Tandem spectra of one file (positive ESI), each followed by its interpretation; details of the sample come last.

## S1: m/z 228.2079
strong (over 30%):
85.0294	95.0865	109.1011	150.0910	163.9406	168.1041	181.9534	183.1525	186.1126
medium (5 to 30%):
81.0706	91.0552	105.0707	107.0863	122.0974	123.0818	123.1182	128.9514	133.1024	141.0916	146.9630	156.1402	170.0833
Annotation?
Best ion formula, uncertain: C12H26N3O+. This scan alone may not settle the call. tR 3.0 min.

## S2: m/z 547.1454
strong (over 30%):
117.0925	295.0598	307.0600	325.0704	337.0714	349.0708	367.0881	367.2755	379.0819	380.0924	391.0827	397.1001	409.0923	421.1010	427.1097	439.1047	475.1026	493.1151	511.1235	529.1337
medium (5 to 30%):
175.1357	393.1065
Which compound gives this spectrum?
Ion C26H27O13+, likely [M+H]+ of C26H26O13; structure open. Likely class: Flavonoids. tR 2.8 min.
Peaks: 295.0598 C17H11O5+; 307.0600 C18H11O5+; 325.0704 C18H13O6+; 337.0714 C19H13O6+; 349.0708 C20H13O6+ (C6H14O7 lost); 367.0881 C13H19O12+ (C13H8O lost); 379.0819 C21H15O7+ (C5H12O6 lost); 409.0923 C22H17O8+ (C4H10O5 lost); 439.1047 C23H19O9+ (C3H8O4 lost); 475.1026 C26H19O9+ (H8O4 lost); 493.1151 C26H21O10+ (3 H2O lost); 511.1235 C26H23O11+ (2 H2O lost); 529.1337 C26H25O12+ (H2O lost)

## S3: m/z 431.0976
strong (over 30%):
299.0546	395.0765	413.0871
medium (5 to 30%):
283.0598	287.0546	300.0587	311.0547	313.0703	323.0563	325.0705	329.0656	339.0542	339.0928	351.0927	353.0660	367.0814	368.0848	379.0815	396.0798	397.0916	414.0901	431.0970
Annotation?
Ion C21H19O10+, likely [M+H]+ of C21H18O10; structure open. tR 2.9 min.
Chance of each structure for C21H18O10 [M+H]+: Derhamnosylmaysin, CC1OC(c2c(O)cc3oc(-c4ccc(O)c(O)c4)cc(=O)c3c2O)C(O)C(O)C1=O, p=0.12; other, p=0.88
Peaks: 283.0598 C16H11O5+ (C5H8O5 lost); 287.0546 C15H11O6+ (C6H8O4 lost); 299.0546 C16H11O6+ (C5H8O4 lost); 311.0547 C17H11O6+ (C4H8O4 lost); 313.0703 C17H13O6+ (C4H6O4 lost); 323.0563 C18H11O6+ (C3H8O4 lost); 325.0705 C18H13O6+ (C3H6O4 lost); 329.0656 C17H13O7+ (C4H6O3 lost); 353.0660 C19H13O7+ (C2H6O3 lost); 367.0814 C20H15O7+ (CH2O2 + H2O lost); 395.0765 C21H15O8+ (2 H2O lost); 413.0871 C21H17O9+ (H2O lost); 431.0970 precursor

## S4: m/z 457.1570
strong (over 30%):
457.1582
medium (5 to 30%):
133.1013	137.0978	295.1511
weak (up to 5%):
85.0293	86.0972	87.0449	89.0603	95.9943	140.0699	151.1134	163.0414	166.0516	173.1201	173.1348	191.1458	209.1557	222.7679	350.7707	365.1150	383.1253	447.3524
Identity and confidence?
Best ion formula, uncertain: C21H26N2NaO8+. This ion alone may not settle the call. tR 2.9 min.

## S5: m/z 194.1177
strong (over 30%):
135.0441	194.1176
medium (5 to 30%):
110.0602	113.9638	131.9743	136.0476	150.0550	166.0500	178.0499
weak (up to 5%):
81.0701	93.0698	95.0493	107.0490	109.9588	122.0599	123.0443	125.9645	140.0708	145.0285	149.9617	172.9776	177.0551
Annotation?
Ion C11H16NO2+, likely [M+H]+ of C11H15NO2; structure open. tR 3.0 min.
Peaks: 93.0698 C7H9+ (C4H7NO2 lost); 95.0493 C6H7O+ (C5H9NO lost); 107.0490 C7H7O+ (C4H9NO lost); 110.0602 C6H8NO+ (C5H8O lost); 135.0441 C8H7O2+ (C3H9N lost); 150.0550 C8H8NO2+ (C3H8 lost); 194.1176 precursor

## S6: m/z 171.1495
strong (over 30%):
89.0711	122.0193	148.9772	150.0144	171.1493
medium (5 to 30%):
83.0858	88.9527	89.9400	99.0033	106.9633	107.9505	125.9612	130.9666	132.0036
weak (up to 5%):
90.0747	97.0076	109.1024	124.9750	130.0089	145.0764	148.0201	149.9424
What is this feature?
Best ion formula, uncertain: C9H19N2O+. This spectrum alone may not be enough to confirm it. Much of the strong signal is not assigned to this ion. tR 3.0 min.

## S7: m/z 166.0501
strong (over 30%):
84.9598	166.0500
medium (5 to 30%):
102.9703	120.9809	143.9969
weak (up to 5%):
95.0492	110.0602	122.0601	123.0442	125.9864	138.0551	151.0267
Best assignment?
Reads as calcium adduct ion (CaC2H12N3O3+). tR 2.9 min.

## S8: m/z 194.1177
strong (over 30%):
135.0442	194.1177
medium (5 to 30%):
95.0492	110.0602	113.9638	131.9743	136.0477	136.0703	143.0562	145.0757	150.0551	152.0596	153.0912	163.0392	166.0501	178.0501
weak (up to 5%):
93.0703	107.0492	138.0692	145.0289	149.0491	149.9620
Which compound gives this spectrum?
Best ion formula, uncertain: C11H16NO2+. tR 2.9 min.

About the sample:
Source: Zea mays with Bacillus subtilis
MS platform: Q-Exactive
Preparation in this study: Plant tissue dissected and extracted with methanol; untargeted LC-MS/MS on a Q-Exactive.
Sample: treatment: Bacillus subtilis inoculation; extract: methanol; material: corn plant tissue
Title: Corn-Bacillus Interaction V
Tags: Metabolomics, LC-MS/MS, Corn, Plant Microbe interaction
